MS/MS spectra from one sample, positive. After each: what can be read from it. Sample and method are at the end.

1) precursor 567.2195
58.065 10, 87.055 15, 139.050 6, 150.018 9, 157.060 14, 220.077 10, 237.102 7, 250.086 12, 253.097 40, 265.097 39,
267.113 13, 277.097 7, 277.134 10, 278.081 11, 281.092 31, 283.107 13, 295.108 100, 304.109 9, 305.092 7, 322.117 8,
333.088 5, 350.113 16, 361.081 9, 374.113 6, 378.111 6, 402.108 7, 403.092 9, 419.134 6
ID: Best ion formula, uncertain: C27H31N6O8+. (p = 0.69). Retention 3.5 min.
Assigned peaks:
419.134 = C22H19N4O5+
403.092 = C22H15N2O6+
402.108 = C22H16N3O5+
374.113 = C21H16N3O4+
361.081 = C20H13N2O5+
350.113 = C19H16N3O4+
333.088 = C19H13N2O4+
322.117 = C18H16N3O3+
305.092 = C18H13N2O3+
295.108 = C17H15N2O3+
283.107 = C16H15N2O3+
281.092 = C16H13N2O3+
278.081 = C17H12NO3+
277.134 = C18H17N2O+
277.097 = C17H13N2O2+
267.113 = C16H15N2O2+
265.097 = C16H13N2O2+
253.097 = C15H13N2O2+
250.086 = C16H12NO2+
237.102 = C15H13N2O+
157.060 = C6H9N2O3+
150.018 = C7H4NO3+
139.050 = C6H7N2O2+
87.055 = C3H7N2O+
58.065 = C3H8N+

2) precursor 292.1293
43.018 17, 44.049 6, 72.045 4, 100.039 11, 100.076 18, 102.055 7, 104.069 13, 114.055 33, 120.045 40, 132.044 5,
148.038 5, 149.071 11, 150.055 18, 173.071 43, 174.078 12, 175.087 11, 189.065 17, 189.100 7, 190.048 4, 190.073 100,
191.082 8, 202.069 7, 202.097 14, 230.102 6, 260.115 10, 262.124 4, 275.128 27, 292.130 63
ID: Best ion formula, uncertain: C14H18N3O4+. The call may need more than this one scan. (p = 0.67). Retention 4.1 min.
Possible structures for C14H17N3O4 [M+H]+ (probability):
Trp-Ser, NC(Cc1c[nH]c2ccccc12)C(=O)NC(CO)C(=O)O 0.47
other 0.53
Assigned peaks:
292.130 = C14H18N3O4+ (precursor)
202.097 = C11H12N3O+ (loss of C3H6O3)
191.082 = C10H11N2O2+
190.073 = C10H10N2O2+•
190.048 = C10H8NO3+
189.065 = C10H9N2O2+
175.087 = C10H11N2O+
174.078 = C10H10N2O+•
173.071 = C10H9N2O+
150.055 = C8H8NO2+
149.071 = C8H9N2O+
132.044 = C8H6NO+
120.045 = C7H6NO+
114.055 = C5H8NO2+
102.055 = C4H8NO2+
100.076 = C5H10NO+
100.039 = C4H6NO2+
72.045 = C3H6NO+
44.049 = C2H6N+
43.018 = C2H3O+

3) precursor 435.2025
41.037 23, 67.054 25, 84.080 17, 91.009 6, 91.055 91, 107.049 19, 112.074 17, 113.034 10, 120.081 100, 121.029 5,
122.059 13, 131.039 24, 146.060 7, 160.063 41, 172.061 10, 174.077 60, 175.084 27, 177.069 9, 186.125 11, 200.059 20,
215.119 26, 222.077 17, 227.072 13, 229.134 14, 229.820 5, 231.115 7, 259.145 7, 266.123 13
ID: Fragments with one fitting formula: 120.081 C8H10N+, 113.034 C4H5N2O2+, 91.055 C7H7+, 84.080 C5H10N+, 67.054 C5H7+. Possible markers: 120.081 (phenylalanine immonium), 91.055 (benzyl or tropylium), 84.080 (lysine or pipecolate immonium). Retention 4.4 min.

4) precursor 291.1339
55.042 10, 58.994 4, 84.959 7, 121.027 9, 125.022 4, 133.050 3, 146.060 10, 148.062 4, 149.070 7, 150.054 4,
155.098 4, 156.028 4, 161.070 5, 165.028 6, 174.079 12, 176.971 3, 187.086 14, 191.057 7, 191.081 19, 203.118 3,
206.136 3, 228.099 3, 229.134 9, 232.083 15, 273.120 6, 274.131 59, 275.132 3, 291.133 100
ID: C15H19N2O4+; most likely C15H18N2O4 as [M+H]+. No structure assigned. (p = 0.79). Retention 4.1 min.
Assigned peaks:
291.133 = C15H19N2O4+ (precursor)
274.131 = C15H18N2O3+•
232.083 = C12H12N2O3+•
229.134 = C14H17N2O+ (loss of CH2O3)
203.118 = C12H15N2O+ (loss of C3H4O3)
191.081 = C10H11N2O2+
191.057 = C10H9NO3+•
187.086 = C11H11N2O+
174.079 = C10H10N2O+•
161.070 = C9H9N2O+
150.054 = C8H8NO2+
149.070 = C8H9N2O+
146.060 = C9H8NO+
133.050 = C5H9O4+
125.022 = C6H5O3+
121.027 = C7H5O2+

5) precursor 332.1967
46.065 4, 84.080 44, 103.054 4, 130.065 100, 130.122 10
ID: C18H26N3O3+; most likely C18H25N3O3 as [M+H]+. No structure assigned. (p = 0.86). Retention 3.5 min.
Possible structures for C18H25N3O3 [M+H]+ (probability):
CN(C)CCCCC(NC(=O)Cc1c[nH]c2ccccc12)C(=O)O (in silico) 0.20
other 0.80
Assigned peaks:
130.122 = C7H16NO+
130.065 = C9H8N+
84.080 = C5H10N+

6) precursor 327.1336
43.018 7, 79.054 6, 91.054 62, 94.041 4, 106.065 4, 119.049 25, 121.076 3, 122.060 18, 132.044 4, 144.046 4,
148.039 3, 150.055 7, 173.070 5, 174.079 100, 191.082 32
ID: Best ion formula, uncertain: C18H19N2O4+. (p = 0.60). Retention 3.7 min.
Assigned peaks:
191.082 = C10H11N2O2+
174.079 = C10H10N2O+•
173.070 = C10H9N2O+
150.055 = C8H8NO2+
122.060 = C7H8NO+
119.049 = C8H7O+
91.054 = C7H7+
79.054 = C6H7+
43.018 = C2H3O+

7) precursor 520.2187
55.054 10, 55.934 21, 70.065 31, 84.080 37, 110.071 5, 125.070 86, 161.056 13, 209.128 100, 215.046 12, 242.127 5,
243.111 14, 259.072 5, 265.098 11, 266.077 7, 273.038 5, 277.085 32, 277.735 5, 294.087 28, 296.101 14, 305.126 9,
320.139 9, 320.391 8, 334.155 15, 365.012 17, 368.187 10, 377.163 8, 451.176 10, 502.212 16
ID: Fragments with one fitting formula: 84.080 C5H10N+, 70.065 C4H8N+, 55.054 C4H7+. Possible markers: 84.080 (lysine or pipecolate immonium), 70.065 (proline immonium). Retention 4.3 min.

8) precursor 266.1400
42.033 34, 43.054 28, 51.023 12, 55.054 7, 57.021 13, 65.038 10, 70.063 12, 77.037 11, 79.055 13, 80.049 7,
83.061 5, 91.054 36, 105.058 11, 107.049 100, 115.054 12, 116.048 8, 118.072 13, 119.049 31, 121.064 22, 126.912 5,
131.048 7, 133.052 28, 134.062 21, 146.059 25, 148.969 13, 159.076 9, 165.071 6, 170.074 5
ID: The ion is C14H20NO4+. A better scan would help confirm this. (p = 0.95). Retention 3.5 min.
Assigned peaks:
146.059 = C9H8NO+
133.052 = C8H7NO+•
131.048 = C9H7O+
121.064 = C8H9O+
119.049 = C8H7O+
115.054 = C9H7+
107.049 = C7H7O+
105.058 = C7H7N+•
91.054 = C7H7+
80.049 = C5H6N+
65.038 = C5H5+
55.054 = C4H7+
51.023 = C4H3+
43.054 = C3H7+
42.033 = C2H4N+

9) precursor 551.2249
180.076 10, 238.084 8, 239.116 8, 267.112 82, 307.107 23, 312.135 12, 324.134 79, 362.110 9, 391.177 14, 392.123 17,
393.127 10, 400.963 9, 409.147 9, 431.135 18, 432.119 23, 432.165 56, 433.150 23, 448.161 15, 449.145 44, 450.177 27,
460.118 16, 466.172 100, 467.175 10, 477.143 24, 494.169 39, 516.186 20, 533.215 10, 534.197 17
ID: Tentative formulas, best first: C30H32N4NaO5+ (96% of fragment height). Neutral losses: NH3 to 534.197, H2O to 533.215, H2O + NH3 to 516.186. Retention 3.9 min.

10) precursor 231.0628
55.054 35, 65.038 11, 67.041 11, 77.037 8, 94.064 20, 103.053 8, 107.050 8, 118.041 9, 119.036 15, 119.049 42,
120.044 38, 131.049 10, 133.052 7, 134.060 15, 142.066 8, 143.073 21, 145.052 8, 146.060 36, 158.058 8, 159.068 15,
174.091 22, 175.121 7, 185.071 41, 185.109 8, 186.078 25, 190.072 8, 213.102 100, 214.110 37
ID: Fragments with one fitting formula: 103.053 C8H7+, 94.064 C6H8N+, 77.037 C6H5+, 65.038 C5H5+, 55.054 C4H7+. Retention 3.8 min.

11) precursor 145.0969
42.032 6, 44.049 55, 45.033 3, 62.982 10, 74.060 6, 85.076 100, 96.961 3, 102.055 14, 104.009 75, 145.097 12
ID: C6H13N2O2+; most likely C6H12N2O2 as [M+H]+. No structure assigned. (p = 0.75). Retention 3.7 min.
Assigned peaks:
145.097 = C6H13N2O2+ (precursor)
102.055 = C4H8NO2+ (loss of C2H5N)
85.076 = C4H9N2+ (loss of C2H4O2)
74.060 = C3H8NO+ (loss of C3H5NO)
44.049 = C2H6N+

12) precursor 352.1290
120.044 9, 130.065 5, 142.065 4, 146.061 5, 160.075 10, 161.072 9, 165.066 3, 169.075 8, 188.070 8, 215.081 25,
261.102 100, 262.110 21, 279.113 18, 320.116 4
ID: C19H18N3O4+; most likely C19H17N3O4 as [M+H]+. No structure assigned. (p = 0.76). Retention 3.8 min.
Assigned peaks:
279.113 = C17H15N2O2+ (loss of C2H3NO2)
262.110 = C17H14N2O+•
261.102 = C17H13N2O+ (loss of C2H5NO3)
215.081 = C12H11N2O2+
188.070 = C11H10NO2+
169.075 = C11H9N2+
160.075 = C10H10NO+
146.061 = C9H8NO+
130.065 = C9H8N+
120.044 = C7H6NO+

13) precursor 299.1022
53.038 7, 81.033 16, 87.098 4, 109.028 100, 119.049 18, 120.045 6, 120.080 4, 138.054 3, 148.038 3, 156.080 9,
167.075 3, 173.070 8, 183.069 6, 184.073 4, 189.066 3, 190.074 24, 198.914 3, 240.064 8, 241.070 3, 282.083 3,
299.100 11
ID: C16H15N2O4+; most likely C16H14N2O4 as [M+H]+. No structure assigned. (p = 0.78). Retention 3.9 min.
Assigned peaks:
299.100 = C16H15N2O4+ (precursor)
240.064 = C14H10NO3+ (loss of C2H5NO)
190.074 = C10H10N2O2+•
173.070 = C10H9N2O+
156.080 = C11H10N+
119.049 = C8H7O+
109.028 = C6H5O2+
81.033 = C5H5O+
53.038 = C4H5+

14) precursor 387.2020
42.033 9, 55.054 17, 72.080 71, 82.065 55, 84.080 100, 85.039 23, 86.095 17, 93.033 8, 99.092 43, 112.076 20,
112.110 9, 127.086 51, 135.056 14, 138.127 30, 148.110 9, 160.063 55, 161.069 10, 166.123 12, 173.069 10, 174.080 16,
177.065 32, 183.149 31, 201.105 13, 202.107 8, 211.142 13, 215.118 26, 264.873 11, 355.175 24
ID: Best ion formula, uncertain: C20H27N4O4+. (p = 0.70). Retention 3.7 min.
Assigned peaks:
355.175 = C19H23N4O3+ (loss of CH4O)
215.118 = C13H15N2O+
202.107 = C9H16NO4+
183.149 = C10H19N2O+
177.065 = C9H9N2O2+
166.123 = C10H16NO+
160.063 = C9H8N2O+•
138.127 = C9H16N+
135.056 = C7H7N2O+
127.086 = C6H11N2O+
112.076 = C6H10NO+
99.092 = C5H11N2+
93.033 = C6H5O+
85.039 = C3H5N2O+
84.080 = C5H10N+
82.065 = C5H8N+
72.080 = C4H10N+
55.054 = C4H7+
42.033 = C2H4N+

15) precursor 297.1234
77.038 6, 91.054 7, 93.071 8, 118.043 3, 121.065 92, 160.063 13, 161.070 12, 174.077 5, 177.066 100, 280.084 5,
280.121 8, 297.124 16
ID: C17H17N2O3+; most likely C17H16N2O3 as [M+H]+. No structure assigned. (p = 0.82). Retention 4.2 min.
Assigned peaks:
297.124 = C17H17N2O3+ (precursor)
177.066 = C9H9N2O2+
161.070 = C9H9N2O+
160.063 = C9H8N2O+•
121.065 = C8H9O+
91.054 = C7H7+
77.038 = C6H5+

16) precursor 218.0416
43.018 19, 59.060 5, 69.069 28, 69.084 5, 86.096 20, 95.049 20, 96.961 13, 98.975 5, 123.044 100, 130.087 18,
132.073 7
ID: Fragments with one fitting formula: 123.044 C7H7O2+, 95.049 C6H7O+, 43.018 C2H3O+. Retention 3.7 min.

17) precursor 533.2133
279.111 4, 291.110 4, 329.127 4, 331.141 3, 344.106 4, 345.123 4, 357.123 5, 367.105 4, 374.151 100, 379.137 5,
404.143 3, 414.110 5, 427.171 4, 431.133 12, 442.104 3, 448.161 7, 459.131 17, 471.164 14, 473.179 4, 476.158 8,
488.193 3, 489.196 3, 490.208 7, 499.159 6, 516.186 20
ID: Neutral losses: NH3 to 516.186. Retention 3.7 min.

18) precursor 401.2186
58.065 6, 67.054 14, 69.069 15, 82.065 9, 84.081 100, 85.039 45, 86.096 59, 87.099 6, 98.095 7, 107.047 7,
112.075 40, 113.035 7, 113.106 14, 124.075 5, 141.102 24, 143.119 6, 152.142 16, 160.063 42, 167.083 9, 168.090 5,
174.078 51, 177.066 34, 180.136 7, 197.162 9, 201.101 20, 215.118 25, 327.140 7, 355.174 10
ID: Tentative formulas, best first: C21H29N4O4+ (91% of fragment height). Fragments with one fitting formula: 152.142 C10H18N+, 113.106 C6H13N2+, 86.096 C5H12N+, 85.039 C3H5N2O+, 84.081 C5H10N+, 82.065 C5H8N+, 69.069 C5H9+, 67.054 C5H7+, 58.065 C3H8N+. Possible markers: 86.096 (leucine or isoleucine immonium), 84.081 (lysine or pipecolate immonium). Retention 4.2 min.

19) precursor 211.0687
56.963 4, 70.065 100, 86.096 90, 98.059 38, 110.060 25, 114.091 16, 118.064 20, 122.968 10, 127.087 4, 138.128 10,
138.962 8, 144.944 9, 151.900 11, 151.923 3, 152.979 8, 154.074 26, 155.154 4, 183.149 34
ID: Fragments with one fitting formula: 86.096 C5H12N+, 70.065 C4H8N+. Possible markers: 86.096 (leucine or isoleucine immonium), 70.065 (proline immonium). Retention 4.4 min.

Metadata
Organism: Aspergillus section Flavi
Mass spectrometer: Agilent Quadrupole Time-of-Flight LC/MS
Study design: Twenty-eight Aspergillus section Flavi species, one representative strain each, were grown on CYA agar and extracted to compare their secondary metabolite profiles. LC-MS/MS with molecular networking and in-house dereplication was used to map chemodiversity against taxonomy.
Run details: material: agar culture plugs; time: 7 days; extract: isopropanol:ethyl acetate (1:3) with 1% formic acid; medium: Czapek yeast agar (CYA)
Project: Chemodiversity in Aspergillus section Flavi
